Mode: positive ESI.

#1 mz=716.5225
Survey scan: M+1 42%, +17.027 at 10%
**Strong (above 25% of base peak)** 184.0732 [C5H15NO4P+]
**Weak (below 25%)** 716.5215 [precursor]
-> C39H75NO8P+; most likely C39H74NO8P as [M+H]+. No structure assigned. Class: Glycerophospholipids. (p = 0.97). RT 6.6 min. CE 23.

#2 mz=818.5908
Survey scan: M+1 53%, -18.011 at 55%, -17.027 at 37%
**Strong (above 25% of base peak)** 184.0733 [C5H15NO4P+]
**Weak (below 25%)** 750.5059	633.4855 [C35H70O7P+]	185.0776	88.0199	265.0719
-> Probably PC 36:2;O2, C44H84NO10P, as [M+H]+. (p = 0.71). RT 6.6 min. CE 23.

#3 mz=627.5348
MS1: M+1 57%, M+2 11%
**Strong (above 25% of base peak)** 627.5344 [precursor]	341.3051 [C21H41O3+]
**Weak (below 25%)** 339.2893 [C21H39O3+]	203.1793 [C15H23+]	95.0855 [C7H11+]	81.0698 [C6H9+]	119.0854 [C9H11+]	109.1012 [C8H13+]	269.2265 [C20H29+]	395.3156 [C24H43O4+]	123.1167 [C9H15+]	91.0541 [C7H7+]	67.0542 [C5H7+]	97.1011 [C7H13+]	85.1011 [C6H13+]	71.0855 [C5H11+]	83.0855 [C6H11+]	267.2681 [C18H35O+]	93.0697 [C7H9+]	121.1011 [C9H13+]	79.0542 [C6H7+]	133.1012	105.0698	131.0855	107.0855	117.0700	135.1166	137.1326
-> Ion formula probably C41H71O4+. (p = 0.75). RT 6.8 min. CE 23.

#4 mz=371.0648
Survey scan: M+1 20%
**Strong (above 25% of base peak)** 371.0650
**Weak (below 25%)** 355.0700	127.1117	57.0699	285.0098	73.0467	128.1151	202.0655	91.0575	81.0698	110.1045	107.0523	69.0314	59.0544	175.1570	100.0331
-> Reads as aluminium adduct ion (AlC17H16N2O4S+). (p = 0.76). RT 6.7 min. CE 23.

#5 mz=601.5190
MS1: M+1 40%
**Strong (above 25% of base peak)** 601.5190 [precursor]	327.2895 [C20H39O3+]
**Weak (below 25%)** 313.2736 [C19H37O3+]	95.0856 [C7H11+]	191.1796 [C14H23+]	253.2521 [C17H33O+]	109.1012 [C8H13+]	257.2265 [C19H29+]	81.0698 [C6H9+]	381.3000 [C23H41O4+]	71.0854 [C5H11+]	93.0699 [C7H9+]	121.1011 [C9H13+]	135.1167 [C10H15+]	83.0855 [C6H11+]	341.3047 [C21H41O3+]	107.0854 [C8H11+]	67.0542	97.1012	123.1171	85.1013	79.0541	325.2736	131.0856	137.1325	69.0699	91.0541	159.1169
-> Ion formula probably C39H69O4+. (p = 0.75). RT 6.6 min. CE 23.

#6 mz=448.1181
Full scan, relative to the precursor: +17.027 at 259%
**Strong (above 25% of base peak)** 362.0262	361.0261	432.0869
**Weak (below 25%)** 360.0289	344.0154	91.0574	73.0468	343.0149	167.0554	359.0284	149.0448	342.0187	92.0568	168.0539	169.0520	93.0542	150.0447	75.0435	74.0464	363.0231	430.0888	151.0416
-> Reads as metal adduct ion. (p = 0.54). RT 6.7 min. CE 23.

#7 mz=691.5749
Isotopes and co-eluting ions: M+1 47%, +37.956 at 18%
**Strong (above 25% of base peak)** 184.0732 [C5H15NO4P+]
**Weak (below 25%)** 691.5795 [precursor]
-> C38H80N2O6P+; most likely C38H79N2O6P as [M+H]+. No structure assigned. This scan alone may not settle the call. (p = 0.88). RT 6.7 min. CE 23.

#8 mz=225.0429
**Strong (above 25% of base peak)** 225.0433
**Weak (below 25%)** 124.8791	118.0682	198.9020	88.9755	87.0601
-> Reads as inorganic or metal-containing ion. (p = 0.65). RT 6.7 min. CE 23.

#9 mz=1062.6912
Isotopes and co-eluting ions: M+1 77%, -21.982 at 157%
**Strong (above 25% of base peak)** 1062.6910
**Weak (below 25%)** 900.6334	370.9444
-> Composition C53H101NNaO18+; not identified further. This ion alone may not settle the call. RT 6.8 min. CE 23.

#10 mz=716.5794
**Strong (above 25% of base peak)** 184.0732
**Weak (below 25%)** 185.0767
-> Probably SM 35:2;O2, C40H79N2O6P, as [M+H]+. What was isolated is the M+1 isotope of that ion. (p = 0.78) The spectrum may be mixed. RT 6.7 min. CE 23.

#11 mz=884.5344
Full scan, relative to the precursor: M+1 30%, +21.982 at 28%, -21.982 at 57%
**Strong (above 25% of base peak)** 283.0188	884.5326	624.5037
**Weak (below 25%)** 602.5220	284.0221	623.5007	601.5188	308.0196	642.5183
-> Probably PI 36:3, C45H81O13P, as [M+Na]+. What was isolated is the M+1 isotope of that ion. (p = 0.87). RT 6.6 min. CE 23.

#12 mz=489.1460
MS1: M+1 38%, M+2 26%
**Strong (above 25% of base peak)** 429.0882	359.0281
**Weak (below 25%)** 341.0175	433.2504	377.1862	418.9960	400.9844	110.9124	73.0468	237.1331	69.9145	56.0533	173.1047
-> Reads as siloxane background ion. (p = 0.95). RT 6.7 min. CE 23.

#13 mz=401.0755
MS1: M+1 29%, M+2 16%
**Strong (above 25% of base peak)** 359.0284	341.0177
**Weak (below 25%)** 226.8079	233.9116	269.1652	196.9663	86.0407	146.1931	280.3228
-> Reads as siloxane background ion. This scan alone may not settle the call. (p = 0.93). RT 6.7 min. CE 23.

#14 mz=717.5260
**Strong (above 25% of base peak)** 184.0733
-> Ion formula probably C39H75NO8P+. RT 6.7 min. CE 23.

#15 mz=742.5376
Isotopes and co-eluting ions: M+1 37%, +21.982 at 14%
**Strong (above 25% of base peak)** 184.0732 [C5H15NO4P+]
**Weak (below 25%)** 742.5406 [precursor]	683.4792
-> Ion formula probably C41H77NO8P+. (p = 0.80). RT 6.7 min. CE 23.

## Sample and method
Organism: Homo sapiens
Acquired on: Thermo Orbitrap Exploris 240
Preparation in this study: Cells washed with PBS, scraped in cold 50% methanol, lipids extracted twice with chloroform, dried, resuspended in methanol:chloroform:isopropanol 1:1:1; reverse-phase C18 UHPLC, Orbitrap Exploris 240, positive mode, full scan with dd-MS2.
Time: 24 hours post infection
Material: cultured fibroblast cells
Strain: HFF-hTERT fibroblasts
Treatment: mock infection
Run details: infection status: Uninfected
Project: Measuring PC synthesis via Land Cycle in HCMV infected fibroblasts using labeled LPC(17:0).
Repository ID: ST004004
